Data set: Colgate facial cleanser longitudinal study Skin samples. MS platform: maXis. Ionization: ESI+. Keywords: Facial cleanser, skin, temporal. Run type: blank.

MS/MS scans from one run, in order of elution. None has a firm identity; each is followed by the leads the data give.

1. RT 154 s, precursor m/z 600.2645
121.0700 25
133.0649 28
140.1046 31
167.0667 25
171.1183 31
179.0520 25
189.0874 38
193.0945 45
215.0606 32
216.1349 25
232.1065 57
249.1119 999 C14H17O4+
250.1150 223
251.1263 102 C14H19O4+
252.1306 39
255.1563 31
267.1212 698 C14H19O5+
268.1280 53
297.1710 35
320.1228 26
411.1694 24
436.1866 32
Annotation?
[M+NH4]+ of C28H38O13; a weak lead is Lyoniresinol 9'-glucoside, COc1cc(C2c3c(cc(OC)c(O)c3OC)CC(CO)C2COC2OC(CO)C(O)C(O)C2O)cc(OC)c1O or something close to it. Likely class: Lignan glycosides. Confidence 0.55.
Structure candidates for C28H38O13 [M+NH4]+, most likely first: Lyoniresinol 9'-glucoside, COc1cc(C2c3c(cc(OC)c(O)c3OC)CC(CO)C2COC2OC(CO)C(O)C(O)C2O)cc(OC)c1O 0.55; Lyoniresinol 9-glucoside, COc1cc(C2c3c(cc(OC)c(O)c3OC)CC(COC3OC(CO)C(O)C(O)C3O)C2CO)cc(OC)c1O 0.17; none of these 0.28

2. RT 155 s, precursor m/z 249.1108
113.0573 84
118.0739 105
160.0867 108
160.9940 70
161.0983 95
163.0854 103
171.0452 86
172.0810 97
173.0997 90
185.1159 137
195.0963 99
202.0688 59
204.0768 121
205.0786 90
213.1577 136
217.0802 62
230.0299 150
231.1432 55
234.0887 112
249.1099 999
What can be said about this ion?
Composition C14H17O4+; not identified further. A better scan would help confirm this.

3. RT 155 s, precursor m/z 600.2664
159.0845 67
161.0870 21
190.0536 22
205.0469 38
216.1258 23
219.0642 24
234.1211 23
237.1113 43 C13H17O4+
238.1198 25
249.1135 999 C14H17O4+
250.1164 93
251.1282 147 C14H19O4+
263.1611 29
267.1233 614 C14H19O5+
268.1223 71
269.1261 28
307.1048 38
309.1088 25
330.1580 28
374.1257 22
401.1458 32
411.1603 25
Identity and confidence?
[M+NH4]+ of C28H38O13; a weak lead is Lyoniresinol 9'-glucoside, COc1cc(C2c3c(cc(OC)c(O)c3OC)CC(CO)C2COC2OC(CO)C(O)C(O)C2O)cc(OC)c1O or something close to it. Confidence 0.55.
Structure candidates for C28H38O13 [M+NH4]+, most likely first: Lyoniresinol 9'-glucoside, COc1cc(C2c3c(cc(OC)c(O)c3OC)CC(CO)C2COC2OC(CO)C(O)C(O)C2O)cc(OC)c1O 0.55; Lyoniresinol 9-glucoside, COc1cc(C2c3c(cc(OC)c(O)c3OC)CC(COC3OC(CO)C(O)C(O)C3O)C2CO)cc(OC)c1O 0.17; none of these 0.28

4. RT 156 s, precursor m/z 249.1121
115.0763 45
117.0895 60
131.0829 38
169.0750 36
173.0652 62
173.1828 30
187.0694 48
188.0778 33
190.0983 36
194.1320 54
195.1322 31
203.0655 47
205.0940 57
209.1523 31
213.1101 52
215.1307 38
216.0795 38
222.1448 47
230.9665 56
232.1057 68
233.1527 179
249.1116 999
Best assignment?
Composition C14H17O4+; not identified further. A better scan would help confirm this.

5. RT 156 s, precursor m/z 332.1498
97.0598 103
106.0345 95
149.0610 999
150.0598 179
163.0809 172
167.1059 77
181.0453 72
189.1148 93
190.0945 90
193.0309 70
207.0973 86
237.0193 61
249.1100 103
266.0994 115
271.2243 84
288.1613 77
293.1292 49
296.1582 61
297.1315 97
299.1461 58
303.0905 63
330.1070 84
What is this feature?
Ion formula probably C18H22NO5+.

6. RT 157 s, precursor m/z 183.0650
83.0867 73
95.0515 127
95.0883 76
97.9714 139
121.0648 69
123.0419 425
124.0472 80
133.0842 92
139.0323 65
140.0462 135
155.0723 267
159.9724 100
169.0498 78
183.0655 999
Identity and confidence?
Composition C9H11O4+; not identified further. A better scan would help confirm this.

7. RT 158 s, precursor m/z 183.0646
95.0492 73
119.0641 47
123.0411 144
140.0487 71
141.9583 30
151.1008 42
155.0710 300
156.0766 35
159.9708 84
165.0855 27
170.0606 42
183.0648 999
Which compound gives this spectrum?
Composition C9H11O4+; not identified further. A better scan would help confirm this.

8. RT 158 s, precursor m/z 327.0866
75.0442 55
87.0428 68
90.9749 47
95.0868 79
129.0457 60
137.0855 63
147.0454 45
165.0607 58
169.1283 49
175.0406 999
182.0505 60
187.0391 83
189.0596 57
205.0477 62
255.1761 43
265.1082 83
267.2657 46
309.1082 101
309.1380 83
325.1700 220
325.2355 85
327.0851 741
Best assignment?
Ion formula probably C18H15O6+.

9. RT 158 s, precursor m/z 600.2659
123.0422 16
159.0849 25
167.0708 22
175.0359 24
179.0533 21
187.0717 48
197.0854 25
219.1064 18
231.1003 36
241.1343 18
248.9354 21
249.1107 999 C14H17O4+
250.1164 124
251.1254 52 C14H19O4+
267.1224 484 C14H19O5+
268.1261 95
328.2208 19
342.1685 25
343.1010 19
405.1684 19
405.2058 17
436.2023 19
What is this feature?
[M+NH4]+ of C28H38O13; a weak lead is Lyoniresinol 9'-glucoside, COc1cc(C2c3c(cc(OC)c(O)c3OC)CC(CO)C2COC2OC(CO)C(O)C(O)C2O)cc(OC)c1O or something close to it. Likely class: Lignan glycosides. Confidence 0.56.
Structure candidates for C28H38O13 [M+NH4]+, most likely first: Lyoniresinol 9'-glucoside, COc1cc(C2c3c(cc(OC)c(O)c3OC)CC(CO)C2COC2OC(CO)C(O)C(O)C2O)cc(OC)c1O 0.56; Lyoniresinol 9-glucoside, COc1cc(C2c3c(cc(OC)c(O)c3OC)CC(COC3OC(CO)C(O)C(O)C3O)C2CO)cc(OC)c1O 0.17; none of these 0.27

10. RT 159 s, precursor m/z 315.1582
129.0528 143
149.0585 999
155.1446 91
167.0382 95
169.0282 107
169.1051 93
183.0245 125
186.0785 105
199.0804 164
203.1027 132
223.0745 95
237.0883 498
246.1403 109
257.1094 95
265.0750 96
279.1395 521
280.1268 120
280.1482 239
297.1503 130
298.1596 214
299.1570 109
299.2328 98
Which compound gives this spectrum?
Ion C19H23O4+, likely [M+H]+ of C19H22O4; structure open.

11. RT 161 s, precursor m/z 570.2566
159.0743 86
171.0807 82 C12H11O+
189.0939 153
191.0795 74
207.1062 55
219.1016 999 C13H15O3+
220.1057 192
237.1005 66
237.1217 178
238.1273 56
239.0836 66 C19H11+
249.1109 902 C14H17O4+
250.1124 169
251.1222 89
252.1308 56
267.1201 257 C14H19O5+
268.1214 71
285.1410 68
293.1646 70
297.1395 80
323.1467 70 C17H23O6+
545.1434 54
Identity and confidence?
Ion C27H40NO12+, likely [M+NH4]+ of C27H36O12; structure open. Likely class: Lignan glycosides. Confidence 0.73.
Structure candidates for C27H36O12 [M+NH4]+, most likely first: Lyoniside, COc1cc(C2c3c(cc(OC)c(O)c3OC)CC(CO)C2COC2OCC(O)C(O)C2O)cc(OC)c1O 0.13; COc1cc(C2c3c(cc(OC)c(OC4OCC(O)C(O)C4O)c3OC)CC(CO)C2CO)cc(OC)c1O 0.03; none of these 0.84

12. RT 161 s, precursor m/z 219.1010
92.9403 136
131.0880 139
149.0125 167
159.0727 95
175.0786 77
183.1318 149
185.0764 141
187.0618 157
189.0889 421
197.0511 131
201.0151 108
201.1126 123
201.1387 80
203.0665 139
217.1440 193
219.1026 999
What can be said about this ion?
Composition C13H15O3+; not identified further. A better scan would help confirm this.

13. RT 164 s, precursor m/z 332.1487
105.0384 91
149.0587 999 C9H9O2+
150.0600 128
161.0951 66 C11H13O+
207.0700 59
212.0425 76
218.1642 64
229.1473 114
237.0984 74
250.9834 67
253.0862 140 C16H13O3+ loss of C2H9NO2
253.1173 65
254.0845 65
261.1469 86 C16H21O3+ loss of C2HNO2
263.1606 71
264.1107 61
278.1790 71
295.1353 180
298.1645 72
299.1461 82
314.0647 73
315.1166 134
Which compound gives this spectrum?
Ion C18H22NO5+, likely [M+H]+ of C18H21NO5; structure open. Confidence 0.78.

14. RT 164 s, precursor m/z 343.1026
75.0417 55
93.0709 44 C7H9+
97.0655 65 C6H9O+
105.0277 42
163.0739 83 C10H11O2+
175.0380 60 C10H7O3+
181.0505 999 C9H9O4+
182.0502 153
186.9650 40
193.0540 53
199.0567 174
214.0787 45
227.2202 40
235.1332 81
237.1012 45
251.1026 44
301.2091 53
307.1921 56
307.2175 42
341.0615 58
341.1922 99
343.1045 144 C15H19O9+ (precursor)
Best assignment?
Ion C15H19O9+, likely [M+H]+ of C15H18O9; structure open. A better scan would help confirm this. Confidence 0.74.

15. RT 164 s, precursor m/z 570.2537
96.0481 51
159.0862 48
170.0699 59
173.0941 40
174.0652 41
175.0701 45
179.0505 41
181.0878 40
187.0705 41
219.1018 375 C13H15O3+
220.1104 59 C16H14N+
237.1153 70
249.1097 999 C14H17O4+
250.1176 271
251.1212 73
253.0584 61
267.1211 492 C14H19O5+
268.1293 82
381.1571 52
391.1202 47 C16H23O11+
409.2297 39
503.4314 39
What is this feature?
Ion C27H40NO12+, likely [M+NH4]+ of C27H36O12; structure open. Confidence 0.99.
Structure candidates for C27H36O12 [M+NH4]+, most likely first: Lyoniside, COc1cc(C2c3c(cc(OC)c(O)c3OC)CC(CO)C2COC2OCC(O)C(O)C2O)cc(OC)c1O 0.16; none of these 0.84

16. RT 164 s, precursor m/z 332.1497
98.9759 114
137.0592 97 C8H9O2+
149.0109 102
149.0587 999 C9H9O2+
150.0583 74
167.0750 88
182.0531 102
213.0879 93
213.1091 57
218.0714 133
222.9675 85
223.0790 71
245.0722 66
267.1526 69
277.1093 59
285.1156 109
287.1364 259
295.1954 100
299.1522 74
305.1869 104
317.1665 162
330.2756 95
Which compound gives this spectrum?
Ion formula probably C18H22NO5+. Confidence 0.51.

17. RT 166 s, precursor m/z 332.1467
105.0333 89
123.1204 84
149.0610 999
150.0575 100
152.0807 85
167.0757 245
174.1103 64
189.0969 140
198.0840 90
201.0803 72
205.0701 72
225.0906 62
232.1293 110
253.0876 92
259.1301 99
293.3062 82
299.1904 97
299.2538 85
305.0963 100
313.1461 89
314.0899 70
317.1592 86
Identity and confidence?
Ion formula probably C18H22NO5+. A better scan would help confirm this.

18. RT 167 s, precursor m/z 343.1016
81.0328 58 C5H5O+
95.0479 38
99.0446 42 C5H7O2+
111.0443 61 C6H7O2+
131.0828 47
155.0738 60
163.0731 260
164.0787 43
181.0493 999 C9H9O4+
182.0536 88
229.0932 49
281.2401 54
291.1923 46
295.1487 63
307.1904 87
309.0983 44
309.2061 64
309.2777 37
315.1311 38
325.0873 261
341.1328 42
341.1959 89
What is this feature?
Ion C15H19O9+, likely [M+H]+ of C15H18O9; structure open. A better scan would help confirm this. Confidence 0.76.

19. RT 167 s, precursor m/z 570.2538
161.0992 67
162.0939 38
171.0475 39
173.0927 36
181.0515 37
186.0755 42 C8H12NO4+
187.0768 34
217.0878 40
219.1012 52 C13H15O3+
225.1134 35
233.1169 42 C14H17O3+
234.0850 34
237.1118 87 C13H17O4+
239.1219 71
249.1128 999 C14H17O4+
250.1156 116
251.1258 108 C14H19O4+
267.1216 638 C14H19O5+
268.1223 59
315.1124 40
401.1462 48 C18H25O10+
464.1349 46
Best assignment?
Likely Lyoniside, COc1cc(C2c3c(cc(OC)c(O)c3OC)CC(CO)C2COC2OCC(O)C(O)C2O)cc(OC)c1O or a close isomer (C27H36O12, [M+NH4]+). Confidence 0.81.
Structure candidates for C27H36O12 [M+NH4]+, most likely first: Lyoniside, COc1cc(C2c3c(cc(OC)c(O)c3OC)CC(CO)C2COC2OCC(O)C(O)C2O)cc(OC)c1O 0.50; COc1cc(C2c3c(cc(OC)c(O)c3OC)CC(CO)C2COC2OC(C)C(O)C(O)C2O)cc(O)c1O (in silico) 0.03; none of these 0.47

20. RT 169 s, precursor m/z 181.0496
112.0289 59
121.0645 51
123.0456 41
152.0723 60
153.0551 163 C8H9O3+ loss of CO
165.0876 12
171.0625 43
181.0490 999 C9H9O4+ (precursor)
Best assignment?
[M+H-H2O]+ of C9H10O5; a weak lead is Syringic acid, COc1cc(C(=O)O)cc(OC)c1O or something close to it. A better scan would help confirm this. Confidence 0.58.
Structure candidates for C9H10O5 [M+H-H2O]+, most likely first: Syringic acid, COc1cc(C(=O)O)cc(OC)c1O 0.41; 3-Hydroxy-4,5-dimethoxybenzoic acid, COc1cc(C(=O)O)cc(O)c1OC 0.03; none of these 0.56

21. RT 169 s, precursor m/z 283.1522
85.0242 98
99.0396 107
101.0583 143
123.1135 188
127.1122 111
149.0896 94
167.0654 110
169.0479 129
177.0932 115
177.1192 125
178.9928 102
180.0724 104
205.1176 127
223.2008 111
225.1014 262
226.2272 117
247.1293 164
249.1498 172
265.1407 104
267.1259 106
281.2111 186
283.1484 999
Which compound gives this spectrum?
Precursor loses H2O to 265.1407. By mass alone: 127.1122 C8H15O+. No formula scored well. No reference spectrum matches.

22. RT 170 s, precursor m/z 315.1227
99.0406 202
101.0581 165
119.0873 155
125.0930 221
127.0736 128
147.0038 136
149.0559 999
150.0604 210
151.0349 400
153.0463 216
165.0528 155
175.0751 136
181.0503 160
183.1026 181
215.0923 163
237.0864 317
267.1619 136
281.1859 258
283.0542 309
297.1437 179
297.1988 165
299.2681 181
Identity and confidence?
Ion formula probably C18H19O5+. A better scan would help confirm this. Much of the strong signal is not assigned to this ion.
